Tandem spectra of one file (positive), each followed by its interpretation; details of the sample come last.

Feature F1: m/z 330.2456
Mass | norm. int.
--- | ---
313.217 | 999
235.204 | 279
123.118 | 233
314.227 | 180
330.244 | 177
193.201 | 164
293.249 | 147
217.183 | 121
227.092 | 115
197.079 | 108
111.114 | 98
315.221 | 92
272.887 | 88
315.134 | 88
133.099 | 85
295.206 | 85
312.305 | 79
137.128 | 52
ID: Precursor loses NH3 to 313.217. Small ions: 123.118 C9H15+. Candidate ion formulas, none certain: C21H32NO2+ (50% of fragment height); C18H36NO2S+ (56% of fragment height). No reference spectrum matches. Retention 4.0 min.

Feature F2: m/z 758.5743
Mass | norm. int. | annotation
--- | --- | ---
184.072 | 999 | C5H15NO4P+
758.570 | 511 | C42H81NO8P+ precursor
185.075 | 91 | 
270.847 | 41 | 
ID: Tentatively the lipid PC 34:2 (C42H80NO8P, [M+H]+). A better scan would help confirm this. (p = 0.66). Retention 4.4 min.

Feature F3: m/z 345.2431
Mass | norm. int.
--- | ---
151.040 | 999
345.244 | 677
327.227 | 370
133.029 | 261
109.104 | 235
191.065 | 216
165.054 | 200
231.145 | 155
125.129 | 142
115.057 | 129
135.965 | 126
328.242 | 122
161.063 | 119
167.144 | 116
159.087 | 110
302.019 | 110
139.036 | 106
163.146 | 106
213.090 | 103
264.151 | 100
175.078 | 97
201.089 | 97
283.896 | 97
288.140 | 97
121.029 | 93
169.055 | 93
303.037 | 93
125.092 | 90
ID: C22H33O3+; most likely C22H32O3 as [M+H]+. No structure assigned. Retention 4.4 min.

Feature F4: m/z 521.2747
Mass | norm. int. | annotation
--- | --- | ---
151.038 | 999 | C8H7O3+
327.230 | 914 | C22H31O2+
345.244 | 841 | C22H33O3+
133.027 | 398 | C8H5O2+
299.241 | 303 | 
309.226 | 211 | C15H33O6+
328.239 | 199 | 
285.183 | 192 | C19H25O2+
259.169 | 153 | C17H23O2+
135.043 | 150 | C8H7O2+
169.063 | 150 | C12H9O+
191.073 | 145 | 
423.267 | 138 | 
201.084 | 136 | 
173.059 | 133 | C11H9O2+
133.062 | 121 | 
225.119 | 116 | 
111.121 | 114 | 
263.156 | 112 | 
413.218 | 107 | C21H33O8+
203.105 | 102 | C13H15O2+
403.232 | 99 | C20H35O8+
196.082 | 95 | 
281.055 | 95 | 
147.078 | 92 | 
183.085 | 92 | C6H15O6+
439.248 | 92 | C27H35O5+
119.085 | 90 | C9H11+
ID: Best ion formula, uncertain: C28H41O9+. (p = 0.59). Retention 4.5 min.

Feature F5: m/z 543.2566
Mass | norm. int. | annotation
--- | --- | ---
543.257 | 999 | C28H40NaO9+ precursor
367.223 | 439 | C22H32NaO3+
368.231 | 110 | 
199.020 | 88 | C6H8NaO6+
365.210 | 34 | 
344.653 | 21 | 
349.214 | 21 | 
249.082 | 19 | 
97.100 | 19 | C7H13+
503.134 | 18 | 
200.031 | 18 | 
299.122 | 18 | C16H20NaO4+
361.206 | 18 | 
ID: Best ion formula, uncertain: C28H40NaO9+. (p = 0.83). Retention 4.5 min.

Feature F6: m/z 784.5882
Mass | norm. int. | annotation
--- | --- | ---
184.071 | 999 | C5H15NO4P+
784.591 | 329 | C44H83NO8P+ precursor
780.559 | 259 | 
185.073 | 129 | 
146.980 | 82 | 
782.555 | 64 | 
439.129 | 61 | 
478.337 | 61 | 
721.481 | 56 | 
222.928 | 54 | 
781.936 | 53 | 
549.309 | 47 | 
287.239 | 44 | 
701.361 | 43 | 
326.030 | 42 | 
120.080 | 40 | C8H10N+
ID: C44H83NO8P+; most likely C44H82NO8P as [M+H]+. No structure assigned. Class: Glycerophospholipids. (p = 0.80). Retention 4.5 min.

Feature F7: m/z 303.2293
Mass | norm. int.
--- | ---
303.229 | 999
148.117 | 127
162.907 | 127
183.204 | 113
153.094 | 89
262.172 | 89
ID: Ion formula C18H32NaO2+; adduct and structure open. This ion alone may not settle the call. Retention 5.2 min.

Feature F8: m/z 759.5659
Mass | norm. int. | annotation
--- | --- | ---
184.073 | 999 | C5H15NO4P+
759.573 | 225 | 
185.076 | 73 | 
ID: Best ion formula, uncertain: C41H80N2O8P+. Retention 5.3 min.

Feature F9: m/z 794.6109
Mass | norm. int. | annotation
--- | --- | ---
184.073 | 999 | C5H15NO4P+
794.611 | 256 | C46H85NO7P+ precursor
185.075 | 227 | 
792.588 | 110 | 
179.071 | 52 | C10H11O3+
166.948 | 45 | 
788.345 | 45 | 
302.804 | 44 | 
611.547 | 44 | 
409.771 | 43 | 
435.199 | 43 | 
133.099 | 42 | 
689.172 | 42 | 
792.124 | 41 | 
ID: Likely the lipid PC O-38:5 (C46H84NO7P, [M+H]+). A better scan would help confirm this. (p = 0.78). Retention 5.6 min.

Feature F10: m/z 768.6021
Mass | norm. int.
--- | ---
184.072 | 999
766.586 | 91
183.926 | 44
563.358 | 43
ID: Best ion formula, uncertain: C43H83N3O6P+. This ion alone may not settle the call. (p = 0.59). Retention 5.6 min.

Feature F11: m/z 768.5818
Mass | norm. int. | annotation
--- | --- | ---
184.073 | 999 | C5H15NO4P+
768.589 | 293 | 
185.075 | 68 | 
ID: Best ion formula, uncertain: C44H83NO7P+. A better scan would help confirm this. (p = 0.52). Retention 5.8 min.

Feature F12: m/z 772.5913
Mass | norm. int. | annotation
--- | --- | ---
184.073 | 999 | C5H15NO4P+
772.588 | 281 | C43H83NO8P+ precursor
769.596 | 115 | 
768.583 | 71 | 
185.077 | 51 | 
ID: C43H83NO8P+; most likely C43H82NO8P as [M+H]+. No structure assigned. A better scan would help confirm this. (p = 0.78). Retention 6.0 min.

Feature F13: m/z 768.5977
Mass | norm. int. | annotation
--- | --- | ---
184.072 | 999 | C5H15NO4P+
768.589 | 228 | C44H83NO7P+ precursor
599.460 | 64 | 
185.076 | 48 | 
ID: C44H83NO7P+; most likely C44H82NO7P as [M+H]+. No structure assigned. Class: Glycerophospholipids. (p = 0.80). Retention 6.0 min.

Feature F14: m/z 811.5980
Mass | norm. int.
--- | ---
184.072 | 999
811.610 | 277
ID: Tentatively the lipid PC 38:4 (C46H84NO8P, [M+H]+). What was isolated is the M+1 isotope of that ion. (p = 0.66). Retention 6.1 min.

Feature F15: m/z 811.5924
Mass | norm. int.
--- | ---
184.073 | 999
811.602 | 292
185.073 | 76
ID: Best ion formula, uncertain: C45H84N2O8P+. Retention 6.9 min.

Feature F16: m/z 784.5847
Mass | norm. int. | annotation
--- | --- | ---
184.073 | 999 | C5H15NO4P+
784.583 | 250 | C44H83NO8P+ precursor
781.558 | 192 | 
226.950 | 146 | 
781.511 | 146 | 
86.095 | 128 | C5H12N+
146.980 | 122 | 
185.074 | 113 | 
216.914 | 113 | 
184.886 | 110 | 
359.254 | 106 | C23H35O3+
124.998 | 104 | C2H6O4P+
780.570 | 104 | 
264.245 | 93 | 
721.480 | 91 | 
441.988 | 88 | 
780.413 | 84 | 
184.002 | 75 | 
311.835 | 75 | 
158.961 | 71 | 
161.016 | 71 | 
294.939 | 71 | 
378.921 | 71 | 
218.932 | 69 | 
315.186 | 66 | 
246.037 | 64 | 
391.317 | 62 | C25H43O3+
306.867 | 60 | 
ID: C44H83NO8P+; most likely C44H82NO8P as [M+H]+. No structure assigned. Class: Glycerophospholipids. (p = 0.75). Retention 7.4 min.

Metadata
Organism or sample type: Homo sapiens
Acquired on: maXis
Study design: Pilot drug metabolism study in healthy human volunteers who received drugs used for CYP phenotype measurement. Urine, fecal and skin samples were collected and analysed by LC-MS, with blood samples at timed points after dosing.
Study: DrugMetabolism
